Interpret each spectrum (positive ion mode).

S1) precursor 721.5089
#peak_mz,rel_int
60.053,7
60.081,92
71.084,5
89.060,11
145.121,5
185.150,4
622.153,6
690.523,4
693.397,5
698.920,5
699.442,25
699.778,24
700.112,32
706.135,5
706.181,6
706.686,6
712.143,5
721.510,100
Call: By mass alone: 89.060 C4H9O2+, 60.081 C3H10N+. No confident formula. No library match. Elutes at 21.9 min.

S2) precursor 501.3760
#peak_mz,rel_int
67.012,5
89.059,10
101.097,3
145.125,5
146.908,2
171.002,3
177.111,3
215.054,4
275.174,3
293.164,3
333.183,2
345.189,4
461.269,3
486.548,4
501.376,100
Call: By mass alone: 101.097 C6H13O+, 89.059 C4H9O2+. Commonly read as 89.059 (polyethylene glycol unit), though other structures fit. No confident formula. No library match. Elutes at 22.0 min.

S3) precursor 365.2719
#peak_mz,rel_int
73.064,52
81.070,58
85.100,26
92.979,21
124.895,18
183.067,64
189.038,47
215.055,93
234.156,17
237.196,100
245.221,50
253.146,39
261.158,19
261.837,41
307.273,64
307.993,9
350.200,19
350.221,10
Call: By mass alone: 85.100 C6H13+, 81.070 C6H9+. No confident formula. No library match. Elutes at 22.0 min.

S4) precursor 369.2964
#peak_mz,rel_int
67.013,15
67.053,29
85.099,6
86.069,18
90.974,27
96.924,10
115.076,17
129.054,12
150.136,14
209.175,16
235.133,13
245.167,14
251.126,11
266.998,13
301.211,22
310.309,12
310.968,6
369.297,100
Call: By mass alone: 115.076 C6H11O2+, 67.053 C5H7+. No confident formula. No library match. Elutes at 22.0 min.

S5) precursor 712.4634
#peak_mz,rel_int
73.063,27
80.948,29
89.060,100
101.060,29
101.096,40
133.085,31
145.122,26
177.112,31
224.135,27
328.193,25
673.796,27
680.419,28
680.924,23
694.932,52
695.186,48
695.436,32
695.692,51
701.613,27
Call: Neutral losses: NH3 to 695.436. By mass alone: 145.122 C8H17O2+, 101.060 C5H9O2+, 89.060 C4H9O2+. Commonly read as 89.060 (polyethylene glycol unit), though other structures fit. No confident formula. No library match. Elutes at 22.0 min.

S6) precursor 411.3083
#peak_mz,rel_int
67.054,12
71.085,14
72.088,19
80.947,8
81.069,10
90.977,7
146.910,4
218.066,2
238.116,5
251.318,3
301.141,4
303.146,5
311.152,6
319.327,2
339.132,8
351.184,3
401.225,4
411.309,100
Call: By mass alone: 81.069 C6H9+, 71.085 C5H11+, 67.054 C5H7+. No confident formula. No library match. Elutes at 22.1 min.

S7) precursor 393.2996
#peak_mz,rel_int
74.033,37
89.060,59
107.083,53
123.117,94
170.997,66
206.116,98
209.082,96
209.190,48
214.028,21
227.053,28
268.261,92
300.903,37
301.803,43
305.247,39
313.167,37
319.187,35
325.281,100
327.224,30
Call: By mass alone: 123.117 C9H15+, 89.060 C4H9O2+. Commonly read as 89.060 (polyethylene glycol unit), though other structures fit. No confident formula. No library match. Elutes at 22.1 min.

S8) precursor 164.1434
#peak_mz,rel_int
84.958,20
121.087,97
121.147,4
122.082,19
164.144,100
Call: Tentative composition C11H18N+. Some main peaks are unassigned, so the spectrum may be mixed. Elutes at 22.2 min.

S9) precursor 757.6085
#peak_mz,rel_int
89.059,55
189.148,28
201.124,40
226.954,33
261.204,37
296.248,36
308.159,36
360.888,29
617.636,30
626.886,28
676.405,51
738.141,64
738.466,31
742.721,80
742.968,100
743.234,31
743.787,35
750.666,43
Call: By mass alone: 89.059 C4H9O2+. Commonly read as 89.059 (polyethylene glycol unit), though other structures fit. No confident formula. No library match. Elutes at 22.3 min.

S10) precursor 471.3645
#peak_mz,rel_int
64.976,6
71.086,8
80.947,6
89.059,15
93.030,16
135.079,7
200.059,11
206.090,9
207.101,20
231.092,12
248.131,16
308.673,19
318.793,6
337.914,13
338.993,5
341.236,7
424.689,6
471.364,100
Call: By mass alone: 89.059 C4H9O2+, 71.086 C5H11+. Commonly read as 89.059 (polyethylene glycol unit), though other structures fit. No confident formula. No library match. Elutes at 22.5 min.

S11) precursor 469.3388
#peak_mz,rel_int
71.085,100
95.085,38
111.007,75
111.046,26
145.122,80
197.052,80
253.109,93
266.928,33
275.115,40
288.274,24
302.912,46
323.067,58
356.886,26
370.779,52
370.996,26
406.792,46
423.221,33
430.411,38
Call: By mass alone: 111.007 C5H3O3+, 95.085 C7H11+, 71.085 C5H11+. No confident formula. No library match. Elutes at 22.5 min.

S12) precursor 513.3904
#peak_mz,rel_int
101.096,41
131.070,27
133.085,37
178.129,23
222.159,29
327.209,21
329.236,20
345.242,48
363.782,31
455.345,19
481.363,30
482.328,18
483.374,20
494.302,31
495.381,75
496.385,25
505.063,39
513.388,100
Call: Neutral losses: H2O to 495.381, CH4O to 481.363. By mass alone: 101.096 C6H13O+. No confident formula. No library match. Elutes at 22.5 min.

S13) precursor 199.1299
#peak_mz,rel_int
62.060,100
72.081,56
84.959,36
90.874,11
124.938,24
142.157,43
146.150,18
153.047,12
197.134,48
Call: By mass alone: 62.060 C2H8NO+. No confident formula. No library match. Elutes at 22.5 min.

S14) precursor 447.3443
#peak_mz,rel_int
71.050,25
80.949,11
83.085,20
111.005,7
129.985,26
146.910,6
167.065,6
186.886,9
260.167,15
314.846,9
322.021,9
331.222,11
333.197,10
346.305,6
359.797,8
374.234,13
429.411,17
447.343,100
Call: By mass alone: 83.085 C6H11+, 71.050 C4H7O+. No confident formula. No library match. Elutes at 22.5 min.

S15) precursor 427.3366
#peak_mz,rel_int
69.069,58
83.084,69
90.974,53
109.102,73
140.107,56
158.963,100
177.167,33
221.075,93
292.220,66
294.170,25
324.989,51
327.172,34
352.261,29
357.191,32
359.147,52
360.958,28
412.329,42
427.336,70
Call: By mass alone: 140.107 C8H14NO+, 83.084 C6H11+, 69.069 C5H9+. No confident formula. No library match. Elutes at 22.6 min.

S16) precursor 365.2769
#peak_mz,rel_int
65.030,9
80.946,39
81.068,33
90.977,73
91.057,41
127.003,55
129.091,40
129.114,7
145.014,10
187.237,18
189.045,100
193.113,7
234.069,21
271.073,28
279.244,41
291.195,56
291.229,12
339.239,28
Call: By mass alone: 145.014 C5H5O5+, 127.003 C5H3O4+. No confident formula. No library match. Elutes at 22.6 min.

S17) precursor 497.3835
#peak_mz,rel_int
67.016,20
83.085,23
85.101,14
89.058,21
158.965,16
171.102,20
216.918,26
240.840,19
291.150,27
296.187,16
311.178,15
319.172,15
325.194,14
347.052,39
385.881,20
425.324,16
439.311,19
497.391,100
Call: By mass alone: 171.102 C9H15O3+, 85.101 C6H13+, 83.085 C6H11+. No confident formula. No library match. Elutes at 22.7 min.

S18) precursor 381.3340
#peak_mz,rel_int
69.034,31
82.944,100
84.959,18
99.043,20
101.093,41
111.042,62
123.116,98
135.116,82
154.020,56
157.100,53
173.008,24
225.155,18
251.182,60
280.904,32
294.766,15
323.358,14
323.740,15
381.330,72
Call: By mass alone: 157.100 C12H13+, 135.116 C10H15+, 123.116 C9H15+, 69.034 C4H5O+. No confident formula. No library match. Elutes at 22.7 min.

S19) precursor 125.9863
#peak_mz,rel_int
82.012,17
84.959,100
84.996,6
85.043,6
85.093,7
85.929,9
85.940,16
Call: Reads as inorganic or metal-containing ion. A better scan would help confirm this. (p = 0.72). Elutes at 22.7 min.

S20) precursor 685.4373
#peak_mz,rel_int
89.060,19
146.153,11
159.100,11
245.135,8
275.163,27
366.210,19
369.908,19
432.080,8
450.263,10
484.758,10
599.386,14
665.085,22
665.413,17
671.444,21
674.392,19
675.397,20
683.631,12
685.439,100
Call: By mass alone: 146.153 C8H20NO+, 89.060 C4H9O2+. Commonly read as 89.060 (polyethylene glycol unit), though other structures fit. No confident formula. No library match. Elutes at 22.8 min.

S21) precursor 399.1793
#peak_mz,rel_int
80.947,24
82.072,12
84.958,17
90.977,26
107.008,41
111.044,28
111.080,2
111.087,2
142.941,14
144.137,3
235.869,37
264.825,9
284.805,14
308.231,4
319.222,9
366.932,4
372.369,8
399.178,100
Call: Neutral losses: SO3 to 319.222. By mass alone: 111.044 C6H7O2+. No confident formula. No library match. Elutes at 22.8 min.

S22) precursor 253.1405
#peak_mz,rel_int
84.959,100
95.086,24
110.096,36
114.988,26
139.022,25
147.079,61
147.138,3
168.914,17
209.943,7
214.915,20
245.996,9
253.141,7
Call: By mass alone: 110.096 C7H12N+, 95.086 C7H11+. No confident formula. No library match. Elutes at 22.8 min.

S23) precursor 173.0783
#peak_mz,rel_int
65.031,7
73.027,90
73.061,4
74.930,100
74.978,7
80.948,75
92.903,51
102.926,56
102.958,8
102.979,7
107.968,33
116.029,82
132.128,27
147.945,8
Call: Reads as inorganic or metal-containing ion. A better scan would help confirm this. (p = 0.78). Elutes at 22.9 min.

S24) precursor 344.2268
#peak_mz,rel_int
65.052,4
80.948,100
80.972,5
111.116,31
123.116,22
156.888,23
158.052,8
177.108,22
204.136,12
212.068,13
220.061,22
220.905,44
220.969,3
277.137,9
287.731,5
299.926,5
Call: By mass alone: 123.116 C9H15+, 111.116 C8H15+. No confident formula. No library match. Elutes at 22.9 min.

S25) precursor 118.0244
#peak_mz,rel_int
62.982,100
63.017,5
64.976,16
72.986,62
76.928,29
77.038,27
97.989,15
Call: Reads as inorganic or metal-containing ion. (p = 0.65). Elutes at 23.0 min.

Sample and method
Organism: Homo sapiens
Mass spectrometer: 6540 Q-TOF LC/MS
Sample metadata: time: 16 h; material: MAIT cells (CD161+ TCR Va7.2+), intracellular extract; treatment: unstimulated control
Dataset: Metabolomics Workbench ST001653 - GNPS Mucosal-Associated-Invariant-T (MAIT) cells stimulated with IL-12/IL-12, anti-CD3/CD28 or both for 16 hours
